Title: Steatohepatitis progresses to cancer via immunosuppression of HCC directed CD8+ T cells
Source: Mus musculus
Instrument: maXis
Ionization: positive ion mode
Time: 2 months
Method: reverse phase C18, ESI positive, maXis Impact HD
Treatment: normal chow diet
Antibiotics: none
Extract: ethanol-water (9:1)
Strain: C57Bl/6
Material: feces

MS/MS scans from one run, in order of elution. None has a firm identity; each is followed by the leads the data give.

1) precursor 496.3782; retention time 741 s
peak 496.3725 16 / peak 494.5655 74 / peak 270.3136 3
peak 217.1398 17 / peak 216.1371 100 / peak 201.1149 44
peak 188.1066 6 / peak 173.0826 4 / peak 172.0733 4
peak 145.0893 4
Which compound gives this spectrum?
C32H50NO3+; most likely C32H49NO3 as [M+H]+. No structure assigned. (p = 0.77).
Fragment ions: 172.0733 = C11H10NO+; 188.1066 = C12H14NO+; 216.1371 = C14H18NO+; 496.3725 = C32H50NO3+ (precursor)

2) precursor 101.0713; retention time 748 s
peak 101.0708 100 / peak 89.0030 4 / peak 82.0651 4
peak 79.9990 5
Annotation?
Tentative composition C4H9N2O+.

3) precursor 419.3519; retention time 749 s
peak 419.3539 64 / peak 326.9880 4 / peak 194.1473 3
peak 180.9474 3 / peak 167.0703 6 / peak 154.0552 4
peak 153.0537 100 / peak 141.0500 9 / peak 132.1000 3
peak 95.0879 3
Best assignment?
Tentative composition C27H47O3+. A better scan would help confirm this. (p = 0.84).
Fragment ions: 153.0537 = C8H9O3+; 167.0703 = C9H11O3+; 419.3539 = C27H47O3+ (precursor)

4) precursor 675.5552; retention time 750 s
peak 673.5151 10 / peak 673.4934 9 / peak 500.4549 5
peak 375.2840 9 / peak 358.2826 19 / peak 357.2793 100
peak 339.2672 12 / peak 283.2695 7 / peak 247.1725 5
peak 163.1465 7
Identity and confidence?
Tentative composition C42H75O6+. (p = 0.59).
Fragment ions: 163.1465 = C12H19+; 339.2672 = C24H35O+; 357.2793 = C24H37O2+; 375.2840 = C24H39O3+

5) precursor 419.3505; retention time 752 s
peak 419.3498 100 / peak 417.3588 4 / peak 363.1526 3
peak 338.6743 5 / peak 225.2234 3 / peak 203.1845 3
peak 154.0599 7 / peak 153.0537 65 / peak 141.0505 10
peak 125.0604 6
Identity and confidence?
Tentative composition C27H47O3+. A better scan would help confirm this. (p = 0.84).
Fragment ions: 125.0604 = C7H9O2+; 153.0537 = C8H9O3+; 419.3498 = C27H47O3+ (precursor)

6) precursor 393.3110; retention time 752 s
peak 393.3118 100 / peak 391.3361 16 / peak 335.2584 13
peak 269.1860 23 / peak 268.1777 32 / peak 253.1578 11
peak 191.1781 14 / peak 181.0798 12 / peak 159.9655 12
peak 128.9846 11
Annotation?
Tentative composition C28H41O+. A better scan would help confirm this.

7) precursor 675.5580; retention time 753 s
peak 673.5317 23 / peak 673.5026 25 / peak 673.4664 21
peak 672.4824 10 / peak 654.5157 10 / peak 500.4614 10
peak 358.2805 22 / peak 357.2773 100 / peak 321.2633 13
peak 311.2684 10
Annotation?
Tentative composition C42H75O6+. A better scan would help confirm this. (p = 0.82).
Fragment ions: 311.2684 = C23H35+; 321.2633 = C17H37O5+; 357.2773 = C24H37O2+

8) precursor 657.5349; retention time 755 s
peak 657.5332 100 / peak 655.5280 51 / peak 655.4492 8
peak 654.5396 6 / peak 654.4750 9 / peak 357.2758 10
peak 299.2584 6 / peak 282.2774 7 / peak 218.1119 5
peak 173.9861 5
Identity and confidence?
Tentative composition C40H74NaO5+. A better scan would help confirm this.

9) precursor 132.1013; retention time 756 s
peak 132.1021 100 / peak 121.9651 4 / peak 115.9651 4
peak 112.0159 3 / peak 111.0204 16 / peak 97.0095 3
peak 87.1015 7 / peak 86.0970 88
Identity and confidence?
[M+H]+ of C6H13NO2; a weak lead is Leucine, CC(C)CC(N)C(=O)O or something close to it. Class: Carboxylic acids and derivatives. A better scan would help confirm this. (p = 0.67).
Chance of each structure for C6H13NO2 [M+H]+: Leucine, CC(C)CC(N)C(=O)O (0.67); Isoleucine, CCC(C)C(N)C(=O)O (0.04); none of these (0.29)
Fragment ions: 86.0970 = C5H12N+ (CH2O2 lost); 132.1021 = C6H14NO2+ (precursor)

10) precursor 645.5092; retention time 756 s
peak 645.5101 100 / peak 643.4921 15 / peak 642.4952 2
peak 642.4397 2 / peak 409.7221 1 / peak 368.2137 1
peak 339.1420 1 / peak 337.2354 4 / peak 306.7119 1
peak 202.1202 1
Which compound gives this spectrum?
Tentative composition C40H69O6+. A better scan would help confirm this.

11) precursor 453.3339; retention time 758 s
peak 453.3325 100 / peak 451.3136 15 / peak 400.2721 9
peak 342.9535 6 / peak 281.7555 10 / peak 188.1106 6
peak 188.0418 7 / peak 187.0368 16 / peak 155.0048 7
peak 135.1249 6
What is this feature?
Tentative composition C30H45O3+. A better scan would help confirm this.

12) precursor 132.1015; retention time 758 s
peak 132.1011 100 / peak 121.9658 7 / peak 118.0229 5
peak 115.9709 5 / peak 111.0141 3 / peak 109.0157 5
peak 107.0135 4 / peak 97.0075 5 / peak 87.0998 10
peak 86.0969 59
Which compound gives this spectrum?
[M+H]+ of C6H13NO2; a weak lead is Leucine, CC(C)CC(N)C(=O)O or something close to it. Class: Carboxylic acids and derivatives. A better scan would help confirm this. (p = 0.59).
Chance of each structure for C6H13NO2 [M+H]+: Leucine, CC(C)CC(N)C(=O)O (0.59); Isoleucine, CCC(C)C(N)C(=O)O (0.05); none of these (0.36)
Fragment ions: 86.0969 = C5H12N+ (CH2O2 lost); 132.1011 = C6H14NO2+ (precursor)

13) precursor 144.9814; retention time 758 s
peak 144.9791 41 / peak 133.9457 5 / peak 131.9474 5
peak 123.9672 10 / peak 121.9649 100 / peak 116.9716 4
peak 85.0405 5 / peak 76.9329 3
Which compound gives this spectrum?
Likely inorganic or metal-containing ion. (p = 0.80)

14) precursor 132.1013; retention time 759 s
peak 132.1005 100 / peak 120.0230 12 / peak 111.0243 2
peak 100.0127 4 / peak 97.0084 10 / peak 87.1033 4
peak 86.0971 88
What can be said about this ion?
[M+H]+ of C6H13NO2; a weak lead is Leucine, CC(C)CC(N)C(=O)O or something close to it. Class: Carboxylic acids and derivatives. (p = 0.59).
Chance of each structure for C6H13NO2 [M+H]+: Leucine, CC(C)CC(N)C(=O)O (0.59); Isoleucine, CCC(C)C(N)C(=O)O (0.09); none of these (0.32)
Fragment ions: 86.0971 = C5H12N+ (CH2O2 lost); 132.1005 = C6H14NO2+ (precursor)

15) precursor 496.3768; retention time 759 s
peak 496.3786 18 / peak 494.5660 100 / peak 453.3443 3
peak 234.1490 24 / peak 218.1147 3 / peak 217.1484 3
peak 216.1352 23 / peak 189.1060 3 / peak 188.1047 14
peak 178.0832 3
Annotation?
Tentative composition C32H50NO3+. The call may need more than this one scan.

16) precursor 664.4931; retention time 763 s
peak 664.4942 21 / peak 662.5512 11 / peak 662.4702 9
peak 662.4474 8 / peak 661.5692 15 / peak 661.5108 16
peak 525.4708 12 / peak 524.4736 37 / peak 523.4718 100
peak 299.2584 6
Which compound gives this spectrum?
C35H71NO8P+; most likely C35H70NO8P as [M+H]+. No structure assigned. Class: Glycerophospholipids. (p = 0.76).
Fragment ions: 299.2584 = C18H35O3+; 523.4718 = C33H63O4+; 664.4942 = C35H71NO8P+ (precursor)

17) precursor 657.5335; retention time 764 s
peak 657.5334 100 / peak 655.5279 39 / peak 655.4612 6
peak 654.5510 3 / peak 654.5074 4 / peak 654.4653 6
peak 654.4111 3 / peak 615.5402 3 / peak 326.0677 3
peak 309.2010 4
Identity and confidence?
Tentative composition C40H74NaO5+. A better scan would help confirm this.

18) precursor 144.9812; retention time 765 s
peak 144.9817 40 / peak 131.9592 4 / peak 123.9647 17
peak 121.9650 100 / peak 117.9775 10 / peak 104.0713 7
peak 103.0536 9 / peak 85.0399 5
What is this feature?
Likely inorganic or metal-containing ion. (p = 0.80)

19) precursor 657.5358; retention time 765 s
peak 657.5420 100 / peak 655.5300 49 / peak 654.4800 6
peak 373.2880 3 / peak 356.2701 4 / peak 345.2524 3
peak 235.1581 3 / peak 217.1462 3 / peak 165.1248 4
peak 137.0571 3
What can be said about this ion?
Tentative composition C40H74NaO5+. A better scan would help confirm this.

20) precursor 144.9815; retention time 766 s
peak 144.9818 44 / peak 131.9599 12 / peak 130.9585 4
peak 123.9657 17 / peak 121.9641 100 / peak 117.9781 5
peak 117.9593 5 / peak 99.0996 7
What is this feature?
Likely inorganic or metal-containing ion. (p = 0.80)

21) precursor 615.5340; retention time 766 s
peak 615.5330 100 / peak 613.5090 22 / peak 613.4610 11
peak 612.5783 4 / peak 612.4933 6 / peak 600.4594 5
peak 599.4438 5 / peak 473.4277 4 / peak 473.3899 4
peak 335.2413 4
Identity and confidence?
Tentative composition C40H71O4+. A better scan would help confirm this.

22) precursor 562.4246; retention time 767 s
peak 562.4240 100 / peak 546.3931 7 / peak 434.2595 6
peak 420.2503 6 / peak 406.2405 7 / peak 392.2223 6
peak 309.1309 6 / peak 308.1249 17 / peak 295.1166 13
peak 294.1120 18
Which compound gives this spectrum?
Ranked ion formulas (unconfirmed): C37H56NO3+ 0.25. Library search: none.

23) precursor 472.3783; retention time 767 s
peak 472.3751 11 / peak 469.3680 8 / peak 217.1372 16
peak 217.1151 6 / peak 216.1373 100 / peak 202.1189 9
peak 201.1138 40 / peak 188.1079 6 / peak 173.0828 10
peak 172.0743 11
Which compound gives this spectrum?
Tentative composition C30H50NO3+. (p = 0.71).
Fragment ions: 172.0743 = C11H10NO+; 188.1079 = C12H14NO+; 216.1373 = C14H18NO+; 472.3751 = C30H50NO3+ (precursor)

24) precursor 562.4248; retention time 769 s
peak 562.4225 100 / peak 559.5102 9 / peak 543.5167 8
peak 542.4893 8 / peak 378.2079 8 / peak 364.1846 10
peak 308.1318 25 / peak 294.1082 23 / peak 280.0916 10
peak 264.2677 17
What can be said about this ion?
Ranked ion formulas (unconfirmed): C30H61NO6P+ 0.13. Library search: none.

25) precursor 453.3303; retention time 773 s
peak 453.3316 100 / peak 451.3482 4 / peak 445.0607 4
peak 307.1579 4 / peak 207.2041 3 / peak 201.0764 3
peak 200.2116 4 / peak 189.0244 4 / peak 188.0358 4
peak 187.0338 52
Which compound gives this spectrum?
Tentative composition C30H45O3+. A better scan would help confirm this.

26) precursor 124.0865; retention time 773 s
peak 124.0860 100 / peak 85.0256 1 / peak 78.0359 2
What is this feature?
Ion formula C6H10N3+; adduct and structure open. A better scan would help confirm this.

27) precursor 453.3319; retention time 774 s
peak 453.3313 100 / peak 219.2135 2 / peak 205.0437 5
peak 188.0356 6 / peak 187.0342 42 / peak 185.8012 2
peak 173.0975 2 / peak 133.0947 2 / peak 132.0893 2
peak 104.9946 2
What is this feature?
Tentative composition C30H45O3+. A better scan would help confirm this.

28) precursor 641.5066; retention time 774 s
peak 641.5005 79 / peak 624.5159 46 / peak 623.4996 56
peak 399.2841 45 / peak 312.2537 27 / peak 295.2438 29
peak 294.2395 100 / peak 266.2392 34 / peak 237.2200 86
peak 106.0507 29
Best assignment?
C36H69N2O7+; most likely C36H68N2O7 as [M+H]+. No structure assigned. Class: Carboxylic acids and derivatives. (p = 0.91).
Chance of each structure for C36H68N2O7 [M+H]+: Topostin D (D640), CCCCCCCCCCCCCC(CC(=O)NCC(=O)NC(CO)C(=O)O)OC(=O)CCCCCCCCCCCC(C)C (0.14); CC(C)CCCCCCCCCCCC(=O)OC(CCCCCCCCCCC(C)C)CC(=O)NCC(=O)NC(CO)C(=O)O (0.14); NAGlySer 15:0/16:0, CCCCCCCCCCCCCCC(=O)OC(CCCCCCCC)CCCCCCC(=O)NCC(=O)NC(CO)C(=O)O (0.04); none of these (0.68)
Fragment ions: 106.0507 = C3H8NO3+; 237.2200 = C16H29O+; 294.2395 = C18H32NO2+; 312.2537 = C18H34NO3+; 399.2841 = C21H39N2O5+; 623.4996 = C36H67N2O6+ (H2O lost); 641.5005 = C36H69N2O7+ (precursor)

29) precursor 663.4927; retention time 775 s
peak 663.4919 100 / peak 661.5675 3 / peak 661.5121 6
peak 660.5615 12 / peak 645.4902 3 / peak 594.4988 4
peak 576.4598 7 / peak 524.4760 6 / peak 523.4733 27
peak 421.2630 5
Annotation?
[M+Na]+ of C36H68N2O7; a weak lead is CCCCCCCCCCCCCCCCCC(=O)OC(CCCCCC)CCCCCC(=O)NCC(=O)NC(CO)C(=O)O or something close to it. Class: Carboxylic acids and derivatives. Another ion of the same compound would help confirm this. (p = 0.52).
Fragment ions: 421.2630 = C21H38N2NaO5+; 663.4919 = C36H68N2NaO7+ (precursor)

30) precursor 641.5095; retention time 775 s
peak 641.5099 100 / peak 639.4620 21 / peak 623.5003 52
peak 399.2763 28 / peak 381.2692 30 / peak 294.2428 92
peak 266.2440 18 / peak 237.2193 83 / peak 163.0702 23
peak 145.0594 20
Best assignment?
C36H69N2O7+; most likely C36H68N2O7 as [M+H]+. No structure assigned. Class: Carboxylic acids and derivatives. (p = 0.99).
Chance of each structure for C36H68N2O7 [M+H]+: NAGlySer 15:0/16:0, CCCCCCCCCCCCCCC(=O)OC(CCCCCCCC)CCCCCCC(=O)NCC(=O)NC(CO)C(=O)O (0.22); CC(C)CCCCCCCCCCCC(=O)OC(CCCCCCCCCCC(C)C)CC(=O)NCC(=O)NC(CO)C(=O)O (0.20); CCCCCCCCCCCCCC(=O)OC(CCCCCCCC)CCCCCCCC(=O)NCC(=O)NC(CO)C(=O)O (0.09); Topostin D (D640), CCCCCCCCCCCCCC(CC(=O)NCC(=O)NC(CO)C(=O)O)OC(=O)CCCCCCCCCCCC(C)C (0.09); none of these (0.40)
Fragment ions: 145.0594 = C5H9N2O3+; 163.0702 = C5H11N2O4+; 237.2193 = C16H29O+; 266.2440 = C17H32NO+; 294.2428 = C18H32NO2+; 399.2763 = C22H39O6+; 623.5003 = C36H67N2O6+ (H2O lost); 641.5099 = C36H69N2O7+ (precursor)
